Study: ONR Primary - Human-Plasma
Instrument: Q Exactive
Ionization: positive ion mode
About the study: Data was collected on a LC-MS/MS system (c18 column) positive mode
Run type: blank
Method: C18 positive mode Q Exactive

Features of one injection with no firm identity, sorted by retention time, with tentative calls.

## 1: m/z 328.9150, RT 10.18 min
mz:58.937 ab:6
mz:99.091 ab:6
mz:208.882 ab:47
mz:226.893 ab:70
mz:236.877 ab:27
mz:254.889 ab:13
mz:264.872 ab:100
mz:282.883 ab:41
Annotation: Likely inorganic or metal-containing ion. Estimated probability 0.80.

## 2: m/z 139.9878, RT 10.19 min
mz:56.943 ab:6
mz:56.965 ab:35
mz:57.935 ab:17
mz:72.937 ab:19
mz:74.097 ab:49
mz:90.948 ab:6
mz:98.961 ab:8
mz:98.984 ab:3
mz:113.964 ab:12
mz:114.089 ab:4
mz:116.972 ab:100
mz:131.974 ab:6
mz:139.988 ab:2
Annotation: Likely inorganic or metal-containing ion. Estimated probability 0.80.

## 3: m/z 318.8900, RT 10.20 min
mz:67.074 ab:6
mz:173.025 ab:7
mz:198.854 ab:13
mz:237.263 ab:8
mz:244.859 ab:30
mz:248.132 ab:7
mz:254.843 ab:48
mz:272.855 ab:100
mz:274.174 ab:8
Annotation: Likely inorganic or metal-containing ion. Estimated probability 0.80.

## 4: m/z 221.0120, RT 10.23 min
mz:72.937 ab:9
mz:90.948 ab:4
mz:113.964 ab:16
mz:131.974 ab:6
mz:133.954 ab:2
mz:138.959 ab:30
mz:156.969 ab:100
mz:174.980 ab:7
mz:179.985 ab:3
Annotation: Likely inorganic or metal-containing ion. Estimated probability 0.80.

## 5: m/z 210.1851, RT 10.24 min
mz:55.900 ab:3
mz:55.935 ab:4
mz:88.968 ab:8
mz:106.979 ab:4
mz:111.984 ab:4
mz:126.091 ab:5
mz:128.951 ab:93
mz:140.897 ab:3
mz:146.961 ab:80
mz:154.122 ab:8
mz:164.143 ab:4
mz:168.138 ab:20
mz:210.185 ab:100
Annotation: Likely inorganic or metal-containing ion. Estimated probability 0.80.

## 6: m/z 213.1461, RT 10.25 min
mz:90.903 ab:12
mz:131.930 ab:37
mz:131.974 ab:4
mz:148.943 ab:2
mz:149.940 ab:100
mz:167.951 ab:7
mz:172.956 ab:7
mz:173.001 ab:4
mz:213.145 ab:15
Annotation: Likely inorganic or metal-containing ion. Estimated probability 0.80.

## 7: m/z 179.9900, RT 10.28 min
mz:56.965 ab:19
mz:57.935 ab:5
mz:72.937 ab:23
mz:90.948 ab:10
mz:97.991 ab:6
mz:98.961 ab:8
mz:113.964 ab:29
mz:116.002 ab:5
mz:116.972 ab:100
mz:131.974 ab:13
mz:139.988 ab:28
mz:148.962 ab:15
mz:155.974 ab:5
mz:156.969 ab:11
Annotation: Likely inorganic or metal-containing ion. Estimated probability 0.80.

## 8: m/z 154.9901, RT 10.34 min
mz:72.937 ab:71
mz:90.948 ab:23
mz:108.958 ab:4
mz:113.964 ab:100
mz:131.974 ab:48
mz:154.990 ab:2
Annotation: Likely inorganic or metal-containing ion. Estimated probability 0.80.

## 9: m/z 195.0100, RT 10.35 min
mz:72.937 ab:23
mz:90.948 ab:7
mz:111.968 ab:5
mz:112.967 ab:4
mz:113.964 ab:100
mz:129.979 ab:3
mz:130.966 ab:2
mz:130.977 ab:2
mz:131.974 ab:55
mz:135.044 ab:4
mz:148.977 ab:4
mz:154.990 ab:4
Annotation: Likely inorganic or metal-containing ion. Estimated probability 0.80.

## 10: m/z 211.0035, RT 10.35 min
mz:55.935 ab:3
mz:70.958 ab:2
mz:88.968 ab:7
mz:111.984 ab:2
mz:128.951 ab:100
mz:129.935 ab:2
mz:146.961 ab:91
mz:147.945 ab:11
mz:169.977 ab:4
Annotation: Likely inorganic or metal-containing ion. Estimated probability 0.80.

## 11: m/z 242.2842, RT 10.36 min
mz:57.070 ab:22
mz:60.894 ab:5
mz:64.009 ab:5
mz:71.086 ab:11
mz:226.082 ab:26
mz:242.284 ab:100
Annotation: Ion formula C16H36N+; adduct and structure open.

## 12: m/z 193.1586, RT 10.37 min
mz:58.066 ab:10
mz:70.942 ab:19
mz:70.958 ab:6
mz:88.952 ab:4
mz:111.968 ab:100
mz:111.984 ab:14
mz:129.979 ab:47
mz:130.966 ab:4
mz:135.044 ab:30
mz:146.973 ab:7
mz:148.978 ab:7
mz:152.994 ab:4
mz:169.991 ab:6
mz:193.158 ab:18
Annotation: Best ion formula, uncertain: C13H21O+. Another ion of the same compound would help confirm this. Some main peaks are unassigned, so the spectrum may be mixed.

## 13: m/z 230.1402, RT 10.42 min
mz:57.070 ab:2 "C4H9+"
mz:58.066 ab:14 "C3H8N+"
mz:124.087 ab:12 "C6H10N3+"
mz:148.087 ab:20 "C8H10N3+"
mz:188.010 ab:2
mz:202.216 ab:4
mz:230.140 ab:100 "C12H16N5+ precursor"
Annotation: Best ion formula, uncertain: C12H16N5+. Estimated probability 0.56.

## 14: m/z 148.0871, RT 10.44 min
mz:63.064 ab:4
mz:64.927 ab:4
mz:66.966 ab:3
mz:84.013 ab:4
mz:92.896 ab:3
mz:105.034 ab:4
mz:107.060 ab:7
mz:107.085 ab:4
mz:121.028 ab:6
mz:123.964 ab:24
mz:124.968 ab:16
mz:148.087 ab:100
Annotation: Best ion formula, uncertain: C8H10N3+.

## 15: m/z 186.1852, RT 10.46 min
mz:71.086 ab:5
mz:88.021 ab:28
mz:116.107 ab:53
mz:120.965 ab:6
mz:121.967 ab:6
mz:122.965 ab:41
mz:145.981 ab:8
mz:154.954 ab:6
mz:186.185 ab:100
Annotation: Best ion formula, uncertain: C11H24NO+.

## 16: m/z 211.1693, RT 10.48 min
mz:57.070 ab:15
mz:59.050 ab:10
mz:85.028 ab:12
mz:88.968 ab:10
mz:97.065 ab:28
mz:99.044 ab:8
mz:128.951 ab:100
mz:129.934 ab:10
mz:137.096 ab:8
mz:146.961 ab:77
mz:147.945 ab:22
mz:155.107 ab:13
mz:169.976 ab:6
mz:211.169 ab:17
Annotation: Ion formula C13H23O2+; adduct and structure open. A better scan would help confirm this. Some main peaks are unassigned, so the spectrum may be mixed.

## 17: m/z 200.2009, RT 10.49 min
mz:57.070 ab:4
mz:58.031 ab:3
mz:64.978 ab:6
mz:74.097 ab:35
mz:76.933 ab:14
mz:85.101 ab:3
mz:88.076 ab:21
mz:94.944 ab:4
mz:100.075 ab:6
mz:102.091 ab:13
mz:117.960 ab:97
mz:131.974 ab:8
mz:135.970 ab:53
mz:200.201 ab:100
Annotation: C12H26NO+; most likely C12H25NO as [M+H]+. No structure assigned.

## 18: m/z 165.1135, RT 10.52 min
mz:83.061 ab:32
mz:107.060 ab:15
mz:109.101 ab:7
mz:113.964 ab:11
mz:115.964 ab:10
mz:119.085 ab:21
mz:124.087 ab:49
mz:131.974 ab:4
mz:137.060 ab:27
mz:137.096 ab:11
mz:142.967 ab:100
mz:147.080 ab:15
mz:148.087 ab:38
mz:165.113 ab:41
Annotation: Best ion formula, uncertain: C8H13N4+.

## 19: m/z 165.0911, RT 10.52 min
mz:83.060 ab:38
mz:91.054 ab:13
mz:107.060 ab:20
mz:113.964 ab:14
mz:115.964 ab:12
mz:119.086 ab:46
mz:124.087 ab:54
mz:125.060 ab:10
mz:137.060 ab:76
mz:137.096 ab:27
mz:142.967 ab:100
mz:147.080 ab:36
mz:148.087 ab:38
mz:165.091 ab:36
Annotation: C10H13O2+; most likely C10H12O2 as [M+H]+. No structure assigned.

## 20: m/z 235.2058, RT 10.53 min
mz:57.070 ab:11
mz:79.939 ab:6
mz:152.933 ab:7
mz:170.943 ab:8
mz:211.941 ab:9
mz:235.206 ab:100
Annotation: Best ion formula, uncertain: C16H27O+.

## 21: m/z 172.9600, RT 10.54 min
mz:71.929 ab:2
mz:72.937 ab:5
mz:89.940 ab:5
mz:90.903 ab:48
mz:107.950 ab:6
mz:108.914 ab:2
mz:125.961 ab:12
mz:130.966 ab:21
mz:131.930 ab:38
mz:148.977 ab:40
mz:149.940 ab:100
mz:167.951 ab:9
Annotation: Likely inorganic or metal-containing ion. Estimated probability 0.80.

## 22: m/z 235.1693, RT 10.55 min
mz:57.070 ab:29 "C4H9+"
mz:103.120 ab:1
mz:122.983 ab:1
mz:123.044 ab:1 "C7H7O2+"
mz:164.139 ab:2
mz:169.085 ab:1
mz:170.943 ab:2
mz:179.107 ab:30 "C11H15O2+"
mz:193.930 ab:2
mz:211.941 ab:2
mz:235.169 ab:100 "C15H23O2+ precursor"
Annotation: Tentatively 3,5-Ditert-butyl-4-hydroxybenzaldehyde, CC(C)(C)c1cc(C=O)cc(C(C)(C)C)c1O or a related isomer (C15H22O2, [M+H]+). Estimated probability 0.58.
Chance of each structure for C15H22O2 [M+H]+: 0.48 3,5-Ditert-butyl-4-hydroxybenzaldehyde, CC(C)(C)c1cc(C=O)cc(C(C)(C)C)c1O | 0.06 3,5-Di-tert-butylsalicylaldehyde, CC(C)(C)c1cc(C=O)c(O)c(C(C)(C)C)c1 | 0.46 other

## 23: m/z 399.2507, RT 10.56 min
mz:55.055 ab:38 "C4H7+"
mz:57.070 ab:100 "C4H9+"
mz:59.050 ab:9 "C3H7O+"
mz:83.086 ab:32 "C6H11+"
mz:98.984 ab:21 "H4O4P+"
mz:101.096 ab:46 "C6H13O+"
mz:125.000 ab:7 "C2H6O4P+"
mz:143.011 ab:20 "C2H8O5P+"
mz:199.073 ab:83 "C6H16O5P+"
mz:299.162 ab:23 "C12H28O6P+"
Annotation: Tentatively Tri(butoxyethyl)phosphate, CCCCOCCOP(=O)(OCCOCCCC)OCCOCCCC (C18H39O7P, [M+H]+). Estimated probability 0.51.
Chance of each structure for C18H39O7P [M+H]+: 0.51 Tri(butoxyethyl)phosphate, CCCCOCCOP(=O)(OCCOCCCC)OCCOCCCC | 0.49 other

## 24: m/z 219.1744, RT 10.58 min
mz:57.070 ab:18 "C4H9+"
mz:60.000 ab:1
mz:119.085 ab:1 "C9H11+"
mz:121.100 ab:1 "C9H13+"
mz:135.116 ab:1 "C10H15+"
mz:136.963 ab:2
mz:137.923 ab:4
mz:153.936 ab:1
mz:154.974 ab:11
mz:155.933 ab:7
mz:161.133 ab:1 "C12H17+"
mz:163.112 ab:7 "C11H15O+"
mz:203.143 ab:5 "C14H19O+"
mz:219.174 ab:100 "C15H23O+ precursor"
Annotation: C15H23O+; most likely C15H22O as [M+H]+. No structure assigned. Estimated probability 0.85.
Chance of each structure for C15H22O [M+H]+: 0.22 3,5-Di-tert-butylbenzaldehyde, CC(C)(C)c1cc(C=O)cc(C(C)(C)C)c1 | 0.10 C=C1C=C(C(C)(C)C)C(=O)C(C(C)(C)C)=C1 | 0.68 other

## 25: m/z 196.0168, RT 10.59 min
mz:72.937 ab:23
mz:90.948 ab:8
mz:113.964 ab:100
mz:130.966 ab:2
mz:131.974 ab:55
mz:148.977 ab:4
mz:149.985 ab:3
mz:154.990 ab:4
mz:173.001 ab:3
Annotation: Likely inorganic or metal-containing ion. Estimated probability 0.80.

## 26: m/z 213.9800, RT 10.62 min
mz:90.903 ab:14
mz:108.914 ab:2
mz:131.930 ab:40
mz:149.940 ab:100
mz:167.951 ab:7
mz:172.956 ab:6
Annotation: Likely inorganic or metal-containing ion. Estimated probability 0.80.

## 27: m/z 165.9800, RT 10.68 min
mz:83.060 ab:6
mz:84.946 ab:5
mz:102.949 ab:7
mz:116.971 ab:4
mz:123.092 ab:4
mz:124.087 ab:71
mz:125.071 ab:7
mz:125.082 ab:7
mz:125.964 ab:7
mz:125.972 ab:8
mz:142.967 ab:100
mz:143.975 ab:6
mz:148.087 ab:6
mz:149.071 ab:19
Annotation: Not annotated.

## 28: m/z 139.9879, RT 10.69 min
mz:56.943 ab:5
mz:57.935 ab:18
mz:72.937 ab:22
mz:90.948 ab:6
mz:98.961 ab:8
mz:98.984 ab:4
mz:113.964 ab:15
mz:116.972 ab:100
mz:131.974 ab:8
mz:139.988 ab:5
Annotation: Likely inorganic or metal-containing ion. Estimated probability 0.80.

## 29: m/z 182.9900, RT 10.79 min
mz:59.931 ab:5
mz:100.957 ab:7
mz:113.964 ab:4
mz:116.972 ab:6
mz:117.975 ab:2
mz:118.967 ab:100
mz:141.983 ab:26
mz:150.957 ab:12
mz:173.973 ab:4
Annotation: Likely inorganic or metal-containing ion. Estimated probability 0.80.
